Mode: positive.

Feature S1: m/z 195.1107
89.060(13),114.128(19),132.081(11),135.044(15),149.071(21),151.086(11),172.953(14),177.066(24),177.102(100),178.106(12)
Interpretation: Ion formula probably C10H15N2O2+. Another ion of the same compound would help confirm this. Elutes at 1.1 min.
Peaks: 177.102 C10H13N2O+ (loss of H2O); 151.086 C8H11N2O+ (loss of C2H4O); 149.071 C8H9N2O+ (loss of C2H6O); 135.044 C8H7O2+ (loss of C2H8N2); 132.081 C9H10N+ (loss of CH5NO2)

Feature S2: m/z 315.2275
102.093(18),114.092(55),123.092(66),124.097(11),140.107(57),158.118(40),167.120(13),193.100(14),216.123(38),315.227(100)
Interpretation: The ion at 158.118 would be the monomer if this is a proton-bound dimer. Formula candidates: C16H31N2O4+ 0.41. Elutes at 1.2 min.

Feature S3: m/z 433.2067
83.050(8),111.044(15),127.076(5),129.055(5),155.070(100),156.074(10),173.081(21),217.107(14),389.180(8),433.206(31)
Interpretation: Tentatively 1,4,7,14,17,20-hexaoxacyclohexacosane-8,13,21,26-tetrone, O=C1CCCCC(=O)OCCOCCOC(=O)CCCCC(=O)OCCOCCO1 (C20H32O10, [M+H]+). Likely class: Carboxylic acids and derivatives. Elutes at 1.2 min.
Peaks: 433.206 C20H33O10+ (precursor); 389.180 C18H29O9+ (loss of C2H4O); 217.107 C10H17O5+; 173.081 C8H13O4+; 129.055 C6H9O3+; 127.076 C7H11O2+; 111.044 C6H7O2+; 83.050 C5H7O+
Chance of each structure for C20H32O10 [M+H]+: 1,4,7,14,17,20-hexaoxacyclohexacosane-8,13,21,26-tetrone, O=C1CCCCC(=O)OCCOCCOC(=O)CCCCC(=O)OCCOCCO1, p=67%; something else, p=33%

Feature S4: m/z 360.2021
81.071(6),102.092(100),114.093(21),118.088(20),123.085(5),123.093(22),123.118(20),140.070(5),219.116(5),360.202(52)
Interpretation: Likely formula C17H29NO7 ([M+H]+, ion C17H30NO7+). This scan alone may not settle the call. Elutes at 1.2 min.
Peaks: 360.202 C17H30NO7+ (precursor); 140.070 C7H10NO2+; 123.118 C9H15+; 118.088 C5H12NO2+; 114.093 C6H12NO+; 102.092 C5H12NO+; 81.071 C6H9+
Chance of each structure for C17H29NO7 [M+H]+: CC1(C)CC(OC(=O)CC(CC(=O)O)C(=O)O)CC(C)(C)N1CCO (in silico), p=11%; something else, p=89%

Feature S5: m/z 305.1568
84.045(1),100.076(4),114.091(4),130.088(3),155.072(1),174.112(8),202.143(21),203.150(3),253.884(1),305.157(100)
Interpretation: Ion formula probably C12H26NaO7+. This scan alone may not settle the call. Elutes at 1.3 min.

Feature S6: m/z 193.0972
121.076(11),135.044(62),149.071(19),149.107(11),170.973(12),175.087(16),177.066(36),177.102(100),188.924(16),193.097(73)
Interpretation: The ion is C10H13N2O2+. Elutes at 1.3 min.
Peaks: 193.097 C10H13N2O2+ (precursor); 177.066 C9H9N2O2+ (loss of CH4); 175.087 C10H11N2O+ (loss of H2O); 149.107 C9H13N2+ (loss of CO2); 149.071 C8H9N2O+ (loss of C2H4O); 135.044 C8H7O2+ (loss of C2H6N2); 121.076 C7H9N2+ (loss of C3H4O2)

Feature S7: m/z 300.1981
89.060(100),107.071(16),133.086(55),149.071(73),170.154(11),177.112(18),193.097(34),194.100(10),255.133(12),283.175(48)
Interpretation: Likely Hexaethylene glycol, OCCOCCOCCOCCOCCOCCO (C12H26O7, [M+NH4]+). This scan alone may not settle the call. Elutes at 1.3 min.
Peaks: 283.175 C12H27O7+ (loss of NH3); 170.154 C10H20NO+; 133.086 C6H13O3+; 107.071 C4H11O3+; 89.060 C4H9O2+
Chance of each structure for C12H26O7 [M+NH4]+: Hexaethylene glycol, OCCOCCOCCOCCOCCOCCO, p=71%; something else, p=29%

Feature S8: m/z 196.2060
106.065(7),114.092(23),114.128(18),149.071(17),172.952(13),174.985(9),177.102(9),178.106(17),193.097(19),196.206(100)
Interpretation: Ion formula probably C13H26N+. Elutes at 1.3 min.

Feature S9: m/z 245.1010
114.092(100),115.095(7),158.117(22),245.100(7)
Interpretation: Ion formula probably C10H14N4NaO2+. This scan alone may not settle the call. Elutes at 1.3 min.
Peaks: 245.100 C10H14N4NaO2+ (precursor); 114.092 C6H12NO+

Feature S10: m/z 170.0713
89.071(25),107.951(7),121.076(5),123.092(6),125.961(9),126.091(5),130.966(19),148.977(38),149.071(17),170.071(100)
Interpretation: Small ions: 89.071 C3H9N2O+. Elutes at 1.4 min.

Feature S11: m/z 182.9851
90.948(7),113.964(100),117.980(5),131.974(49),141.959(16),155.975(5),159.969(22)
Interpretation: Reads as inorganic or metal-containing ion. Elutes at 1.4 min.

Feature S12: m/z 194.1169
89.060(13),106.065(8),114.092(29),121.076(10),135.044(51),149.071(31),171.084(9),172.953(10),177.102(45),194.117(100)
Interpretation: The ion is C11H16NO2+. Elutes at 1.4 min.

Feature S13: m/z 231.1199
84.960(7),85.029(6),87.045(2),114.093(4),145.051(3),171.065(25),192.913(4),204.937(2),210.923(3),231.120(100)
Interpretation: Likely formula C9H20O5 ([M+Na]+, ion C9H20NaO5+). Elutes at 1.4 min.
Peaks: 231.120 C9H20NaO5+ (precursor); 171.065 C6H12NaO4+ (loss of C3H8O); 87.045 C4H7O2+; 85.029 C4H5O2+
Chance of each structure for C9H20O5 [M+Na]+: COCCOCCOCCOCCO, p=32%; something else, p=68%

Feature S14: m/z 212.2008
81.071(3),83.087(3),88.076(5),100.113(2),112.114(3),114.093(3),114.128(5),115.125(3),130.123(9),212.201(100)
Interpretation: Likely formula C13H25NO ([M+H]+, ion C13H26NO+). Elutes at 1.4 min.
Peaks: 212.201 C13H26NO+ (precursor); 130.123 C7H16NO+ (loss of C6H10); 114.128 C7H16N+ (loss of C6H10O); 114.093 C6H12NO+ (loss of C7H14); 112.114 C7H14N+; 100.113 C6H14N+; 88.076 C4H10NO+; 83.087 C6H11+; 81.071 C6H9+
Chance of each structure for C13H25NO [M+H]+: N-cyclohexyl-N,4-dimethylpentanamide, CC(C)CCC(=O)N(C)C1CCCCC1, p=13%; something else, p=87%

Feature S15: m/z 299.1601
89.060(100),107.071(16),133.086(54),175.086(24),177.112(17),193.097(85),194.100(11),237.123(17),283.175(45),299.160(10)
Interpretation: Small ions: 89.060 C4H9O2+. Possible markers: 89.060 (polyethylene glycol unit). Formula candidates: C14H23N2O5+ 0.22. Elutes at 1.5 min.

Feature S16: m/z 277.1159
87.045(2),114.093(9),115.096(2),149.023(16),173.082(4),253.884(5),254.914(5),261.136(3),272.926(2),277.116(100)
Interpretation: [M+Na]+ of C12H18N2O4; a weak lead is Cc1ccc(NC(=O)OCCOCCO)cc1N or something close to it. Likely class: Benzene and substituted derivatives. Another ion of the same compound would help confirm this. Elutes at 1.5 min.
Peaks: 277.116 C12H18N2NaO4+ (precursor); 173.082 C8H13O4+; 114.093 C6H12NO+; 87.045 C4H7O2+

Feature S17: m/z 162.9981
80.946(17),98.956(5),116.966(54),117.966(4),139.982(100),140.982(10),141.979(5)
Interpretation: Reads as inorganic or metal-containing ion. Elutes at 1.5 min.

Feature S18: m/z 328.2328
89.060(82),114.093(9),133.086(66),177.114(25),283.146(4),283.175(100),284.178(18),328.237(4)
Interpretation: Tentatively CCOCCOCCOCCOCCOCCOCCO (C14H30O7, [M+NH4]+). Elutes at 1.5 min.
Peaks: 328.237 C14H34NO7+ (precursor); 283.175 C12H27O7+ (loss of C2H7N); 177.114 C8H17O4+; 133.086 C6H13O3+; 89.060 C4H9O2+
Chance of each structure for C14H30O7 [M+NH4]+: CCOCCOCCOCCOCCOCCOCCO, p=62%; something else, p=38%

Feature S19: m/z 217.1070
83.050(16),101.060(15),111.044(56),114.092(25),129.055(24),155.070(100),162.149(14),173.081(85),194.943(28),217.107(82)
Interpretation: Ion formula probably C10H17O5+. Elutes at 1.5 min.
Peaks: 217.107 C10H17O5+ (precursor); 173.081 C8H13O4+ (loss of C2H4O); 129.055 C6H9O3+ (loss of C4H8O2); 111.044 C6H7O2+; 101.060 C5H9O2+; 83.050 C5H7O+

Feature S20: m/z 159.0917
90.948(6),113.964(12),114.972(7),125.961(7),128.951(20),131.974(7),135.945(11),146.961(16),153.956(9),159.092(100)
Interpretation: Ion formula probably C10H11N2+. The call may need more than this one scan. Elutes at 1.5 min.

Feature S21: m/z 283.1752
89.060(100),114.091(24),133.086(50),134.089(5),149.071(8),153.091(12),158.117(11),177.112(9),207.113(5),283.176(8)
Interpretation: Likely Hexaethylene glycol, OCCOCCOCCOCCOCCOCCO (C12H26O7, [M+H]+). Likely class: Organooxygen compounds. Elutes at 1.6 min.
Peaks: 283.176 C12H27O7+ (precursor); 177.112 C8H17O4+; 153.091 C9H13O2+; 133.086 C6H13O3+; 89.060 C4H9O2+
Chance of each structure for C12H26O7 [M+H]+: Hexaethylene glycol, OCCOCCOCCOCCOCCOCCO, p=89%; something else, p=11%

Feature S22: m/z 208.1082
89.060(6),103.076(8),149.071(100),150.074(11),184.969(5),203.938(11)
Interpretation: Likely formula C10H13N3O2 ([M+H]+, ion C10H14N3O2+). Elutes at 1.6 min.
Peaks: 149.071 C8H9N2O+ (loss of C2H5NO); 103.076 C5H11O2+

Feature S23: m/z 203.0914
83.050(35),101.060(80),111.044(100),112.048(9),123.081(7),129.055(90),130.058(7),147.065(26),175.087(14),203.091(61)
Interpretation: Likely formula C9H14O5 ([M+H]+, ion C9H15O5+). Elutes at 1.6 min.
Peaks: 203.091 C9H15O5+ (precursor); 147.065 C6H11O4+ (loss of C3H4O); 129.055 C6H9O3+ (loss of C3H6O2); 123.081 C8H11O+ (loss of CH4O4); 111.044 C6H7O2+ (loss of C3H8O3); 101.060 C5H9O2+; 83.050 C5H7O+
Chance of each structure: 6-(2,3-dihydroxypropoxy)-6-oxohexanoic acid, O=C(O)CCCCC(=O)OCC(O)CO as [M+H-H2O]+, p=9%; 6-(oxiran-2-ylmethoxy)-6-oxohexanoic acid, O=C(O)CCCCC(=O)OCC1CO1 as [M+H]+, p=3%; O=C1CCCCC(=O)OCC(O)CO1 as [M+H]+ (in silico), p=3%; something else, p=85%

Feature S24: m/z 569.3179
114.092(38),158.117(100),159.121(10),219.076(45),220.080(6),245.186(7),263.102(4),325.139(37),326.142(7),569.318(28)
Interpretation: Ion formula probably C27H45N4O9+. Elutes at 1.6 min.
Peaks: 569.318 C27H45N4O9+ (precursor); 245.186 C12H25N2O3+; 219.076 C11H11N2O3+; 158.117 C8H16NO2+; 114.092 C6H12NO+

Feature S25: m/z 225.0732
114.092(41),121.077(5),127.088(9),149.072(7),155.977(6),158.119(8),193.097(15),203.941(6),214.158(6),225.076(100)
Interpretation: Unassigned. Elutes at 1.7 min.

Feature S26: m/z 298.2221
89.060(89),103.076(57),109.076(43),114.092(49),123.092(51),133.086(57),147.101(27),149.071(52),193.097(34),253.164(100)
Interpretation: Ion formula probably C13H32NO6+. Elutes at 1.7 min.
Peaks: 253.164 C11H25O6+ (loss of C2H7N); 147.101 C7H15O3+; 133.086 C6H13O3+; 103.076 C5H11O2+; 89.060 C4H9O2+

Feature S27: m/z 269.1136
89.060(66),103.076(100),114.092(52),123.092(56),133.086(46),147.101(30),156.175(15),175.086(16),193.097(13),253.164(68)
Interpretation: Small ions: 89.060 C4H9O2+. Possible markers: 89.060 (polyethylene glycol unit). Elutes at 1.7 min.

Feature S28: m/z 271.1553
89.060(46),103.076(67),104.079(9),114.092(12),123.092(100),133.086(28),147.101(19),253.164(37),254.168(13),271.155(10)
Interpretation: Likely formula C15H18N4O ([M+H]+, ion C15H19N4O+). Elutes at 1.7 min.
Peaks: 271.155 C15H19N4O+ (precursor); 123.092 C7H11N2+; 114.092 C6H12NO+
Chance of each structure for C15H18N4O [M+H]+: 1,3-bis(5-amino-2-methylphenyl)urea, Cc1ccc(N)cc1NC(=O)Nc1cc(N)ccc1C, p=34%; 1,3-bis(3-amino-4-methylphenyl)urea, Cc1ccc(NC(=O)Nc2ccc(C)c(N)c2)cc1N, p=12%; 1,3-bis(3-amino-2-methylphenyl)urea, Cc1c(N)cccc1NC(=O)Nc1cccc(N)c1C, p=5%; something else, p=49%

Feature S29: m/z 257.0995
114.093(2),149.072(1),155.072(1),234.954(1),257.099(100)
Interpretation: The ion is C10H18NaO6+. Another ion of the same compound would help confirm this. Elutes at 1.7 min.

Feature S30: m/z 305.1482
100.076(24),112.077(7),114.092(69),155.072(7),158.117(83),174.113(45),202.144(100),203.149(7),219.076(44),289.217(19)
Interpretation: Formula candidates: C16H21N2O4+ 0.09. Elutes at 1.7 min.

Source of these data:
Species: Homo sapiens
Acquired on: Q Exactive
Preparation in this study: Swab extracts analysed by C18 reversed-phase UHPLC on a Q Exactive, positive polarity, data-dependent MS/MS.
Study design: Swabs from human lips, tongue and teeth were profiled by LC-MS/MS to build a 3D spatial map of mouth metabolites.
Material: mouth swab
Method: C18 RP-UHPLC, Q Exactive, positive mode
Study: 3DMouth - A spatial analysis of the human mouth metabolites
